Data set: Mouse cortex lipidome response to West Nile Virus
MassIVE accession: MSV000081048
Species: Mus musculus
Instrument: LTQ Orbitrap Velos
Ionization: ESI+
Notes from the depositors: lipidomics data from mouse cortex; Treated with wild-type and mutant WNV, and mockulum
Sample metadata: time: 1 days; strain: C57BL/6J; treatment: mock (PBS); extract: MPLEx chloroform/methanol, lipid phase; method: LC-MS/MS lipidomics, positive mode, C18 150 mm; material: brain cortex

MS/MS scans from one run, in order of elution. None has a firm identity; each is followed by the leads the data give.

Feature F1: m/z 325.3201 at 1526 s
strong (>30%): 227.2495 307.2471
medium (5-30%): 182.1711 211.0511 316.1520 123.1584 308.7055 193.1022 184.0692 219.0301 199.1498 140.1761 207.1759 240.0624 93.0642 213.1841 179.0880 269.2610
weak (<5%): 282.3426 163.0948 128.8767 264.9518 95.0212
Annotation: Composition C20H41N2O+; not identified further. A better scan would help confirm this.

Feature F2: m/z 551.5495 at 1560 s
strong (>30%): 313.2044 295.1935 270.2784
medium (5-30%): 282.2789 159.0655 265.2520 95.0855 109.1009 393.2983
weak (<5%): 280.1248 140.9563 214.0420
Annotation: Tentative composition C35H71N2O2+. A better scan would help confirm this.

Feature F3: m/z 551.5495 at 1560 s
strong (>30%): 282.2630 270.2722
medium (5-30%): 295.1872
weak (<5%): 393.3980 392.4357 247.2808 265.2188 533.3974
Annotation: Tentative composition C35H71N2O2+. A better scan would help confirm this. Much of the strong signal is not assigned to this ion.

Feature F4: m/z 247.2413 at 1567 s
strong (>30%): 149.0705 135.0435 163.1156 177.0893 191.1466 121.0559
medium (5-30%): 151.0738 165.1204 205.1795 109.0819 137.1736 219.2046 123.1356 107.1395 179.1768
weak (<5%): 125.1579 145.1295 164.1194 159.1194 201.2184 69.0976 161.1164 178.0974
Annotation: Composition C18H31+; not identified further. A better scan would help confirm this. Much of the strong signal is not assigned to this ion.

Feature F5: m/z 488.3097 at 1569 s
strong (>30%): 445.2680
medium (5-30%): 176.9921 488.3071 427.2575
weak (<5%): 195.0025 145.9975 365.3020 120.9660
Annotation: Probably LPE O-18:1, C23H48NO6P, as [M+Na]+. Confidence 0.72.
Fragment ions: 176.9921 C3H7NaO5P+; 427.2575 C21H41NaO5P+ (loss of C2H7NO); 445.2680 C21H43NaO6P+ (loss of C2H5N); 488.3071 C23H48NNaO6P+ (precursor)

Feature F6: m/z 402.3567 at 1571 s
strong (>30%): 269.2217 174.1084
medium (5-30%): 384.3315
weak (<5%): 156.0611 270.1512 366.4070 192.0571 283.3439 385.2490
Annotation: Composition C23H48NO4+; not identified further. A better scan would help confirm this. Much of the strong signal is not assigned to this ion.

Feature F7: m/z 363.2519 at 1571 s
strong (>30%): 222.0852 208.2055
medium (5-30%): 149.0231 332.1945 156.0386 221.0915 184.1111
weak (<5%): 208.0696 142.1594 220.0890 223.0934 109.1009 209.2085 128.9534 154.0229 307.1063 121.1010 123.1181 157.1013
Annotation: Composition C22H35O4+; not identified further. A better scan would help confirm this.

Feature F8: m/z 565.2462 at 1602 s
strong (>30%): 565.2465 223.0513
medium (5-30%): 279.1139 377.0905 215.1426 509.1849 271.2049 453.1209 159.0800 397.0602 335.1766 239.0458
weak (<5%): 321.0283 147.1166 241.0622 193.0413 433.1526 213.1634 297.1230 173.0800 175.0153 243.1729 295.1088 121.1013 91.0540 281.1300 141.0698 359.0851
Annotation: Tentative composition C29H43O7P2+. Confidence 0.58.
Fragment ions: 147.1166 C11H15+; 159.0800 C11H11O+; 173.0800 C8H13O4+; 175.0153 C6H8O4P+; 213.1634 C16H21+; 215.1426 C15H19O+; 223.0513 C11H12O3P+; 239.0458 C11H12O4P+; 241.0622 C11H14O4P+; 243.1729 C17H23O+; 271.2049 C19H27O+; 279.1139 C15H20O3P+; 295.1088 C15H20O4P+; 321.0283 C11H15O7P2+; 335.1766 C19H28O3P+; 377.0905 C15H23O7P2+; 397.0602 C17H19O7P2+; 433.1526 C19H31O7P2+; 453.1209 C21H27O7P2+; 509.1849 C25H35O7P2+ (loss of C4H8); 565.2465 C29H43O7P2+ (precursor)

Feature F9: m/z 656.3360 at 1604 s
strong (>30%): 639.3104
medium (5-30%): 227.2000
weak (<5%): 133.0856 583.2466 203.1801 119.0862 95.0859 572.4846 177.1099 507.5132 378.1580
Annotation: Losses from the precursor: NH3 to 639.3104. Candidate ion formulas, none certain: C38H49F3NO3S+, score 0.10. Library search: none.

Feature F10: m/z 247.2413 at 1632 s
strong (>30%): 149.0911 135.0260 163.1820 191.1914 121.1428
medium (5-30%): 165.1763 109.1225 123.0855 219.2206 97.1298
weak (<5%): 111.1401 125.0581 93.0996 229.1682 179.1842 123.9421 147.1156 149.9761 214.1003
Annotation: Composition C18H31+; not identified further. A better scan would help confirm this. Much of the strong signal is not assigned to this ion.

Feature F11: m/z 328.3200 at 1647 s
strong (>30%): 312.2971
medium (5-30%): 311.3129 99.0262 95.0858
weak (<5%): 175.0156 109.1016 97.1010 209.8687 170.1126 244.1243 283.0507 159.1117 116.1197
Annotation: Tentative composition C20H42NO2+. Much of the strong signal is not assigned to this ion.

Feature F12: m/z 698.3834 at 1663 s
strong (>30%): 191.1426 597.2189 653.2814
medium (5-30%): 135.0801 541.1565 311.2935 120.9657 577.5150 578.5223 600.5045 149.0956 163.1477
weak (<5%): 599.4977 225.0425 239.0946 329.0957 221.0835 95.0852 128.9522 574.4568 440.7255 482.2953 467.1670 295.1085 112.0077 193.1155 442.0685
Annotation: Fragments with one fitting formula: 163.1477 C12H19+, 135.0801 C9H11O+. No confident formula. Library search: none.

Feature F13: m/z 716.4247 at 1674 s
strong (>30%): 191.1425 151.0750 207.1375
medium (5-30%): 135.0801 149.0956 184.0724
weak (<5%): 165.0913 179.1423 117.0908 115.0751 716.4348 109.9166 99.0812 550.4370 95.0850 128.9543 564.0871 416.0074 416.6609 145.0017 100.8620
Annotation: Tentative composition C42H58N3O7+. Confidence 0.67.
Fragment ions: 117.0908 C6H13O2+; 135.0801 C9H11O+; 149.0956 C10H13O+; 151.0750 C9H11O2+; 165.0913 C10H13O2+; 179.1423 C12H19O+; 191.1425 C13H19O+; 207.1375 C13H19O2+
Structure candidates for C42H57N3O7 [M+H]+, most likely first: Cc1cc(C(C)(C)C)c(O)c(C)c1Cn1c(=O)n(Cc2c(C)cc(C(C)(C)C)c(O)c2C)c(=O)n(Cc2c(C)c(O)c(C(C)(C)C)c(O)c2C)c1=O (in silico) 0.16; none of these 0.84

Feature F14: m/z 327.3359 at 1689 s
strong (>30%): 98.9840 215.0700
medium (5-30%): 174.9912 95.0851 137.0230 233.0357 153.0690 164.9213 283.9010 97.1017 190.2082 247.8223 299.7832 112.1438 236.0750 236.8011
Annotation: Fragments with one fitting formula: 97.1017 C7H13+, 95.0851 C7H11+. No confident formula. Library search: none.

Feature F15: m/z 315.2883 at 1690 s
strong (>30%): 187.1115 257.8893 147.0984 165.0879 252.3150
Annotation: Tentative composition C19H39O3+. A better scan would help confirm this.

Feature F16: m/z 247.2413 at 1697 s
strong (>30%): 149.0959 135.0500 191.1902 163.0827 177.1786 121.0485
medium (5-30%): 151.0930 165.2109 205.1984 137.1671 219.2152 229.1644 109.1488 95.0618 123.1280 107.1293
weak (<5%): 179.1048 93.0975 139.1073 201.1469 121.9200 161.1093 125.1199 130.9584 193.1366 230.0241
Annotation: Composition C18H31+; not identified further. A better scan would help confirm this. Much of the strong signal is not assigned to this ion.

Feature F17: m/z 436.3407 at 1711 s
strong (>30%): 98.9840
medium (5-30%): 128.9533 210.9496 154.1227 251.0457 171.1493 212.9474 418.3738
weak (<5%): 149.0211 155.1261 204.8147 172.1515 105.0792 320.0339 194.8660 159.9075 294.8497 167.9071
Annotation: Tentative composition C26H46NO4+. A better scan would help confirm this. Much of the strong signal is not assigned to this ion.

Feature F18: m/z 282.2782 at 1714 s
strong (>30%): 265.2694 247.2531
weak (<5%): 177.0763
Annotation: Composition C18H36NO+; not identified further. Much of the strong signal is not assigned to this ion.

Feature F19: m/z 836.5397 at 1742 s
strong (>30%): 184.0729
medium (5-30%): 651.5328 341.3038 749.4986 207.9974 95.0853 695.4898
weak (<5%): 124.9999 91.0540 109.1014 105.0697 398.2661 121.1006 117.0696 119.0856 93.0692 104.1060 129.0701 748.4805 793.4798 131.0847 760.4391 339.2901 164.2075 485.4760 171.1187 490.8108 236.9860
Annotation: Probably PS 40:6, C46H78NO10P, as [M+H]+. Confidence 0.90.
Fragment ions: 95.0853 C7H11+; 184.0729 C5H15NO4P+; 341.3038 C21H41O3+; 695.4898 C43H67O7+
